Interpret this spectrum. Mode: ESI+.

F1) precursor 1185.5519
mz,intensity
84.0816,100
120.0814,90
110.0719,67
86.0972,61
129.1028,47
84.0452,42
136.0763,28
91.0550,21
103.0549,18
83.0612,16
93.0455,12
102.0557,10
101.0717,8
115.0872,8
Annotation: Small ions: 136.0763 C8H10NO+, 129.1028 C6H13N2O+, 120.0814 C8H10N+, 115.0872 C5H11N2O+, 110.0719 C5H8N3+, 103.0549 C8H7+, 102.0557 C4H8NO2+, 101.0717 C4H9N2O+, 93.0455 C5H5N2+, 91.0550 C7H7+, 86.0972 C5H12N+, 84.0816 C5H10N+, 84.0452 C4H6NO+, 83.0612 C4H7N2+. Commonly read as 136.0763 (tyrosine immonium), 120.0814 (phenylalanine immonium), 110.0719 (histidine immonium), though other structures fit. It comes off at 2.5 min.

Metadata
Organism or sample type: Mus musculus
Mass spectrometer: Q Exactive Plus
Run details: extract: methanol-water then dichloromethane-methanol; material: lung tissue; latitude and longitude as deposited: 35.19 N, 97.44 W; health: influenza; method: C8 reverse phase, positive polarity, ddMS2, Q Exactive Plus; treatment: influenza A virus infection
Title: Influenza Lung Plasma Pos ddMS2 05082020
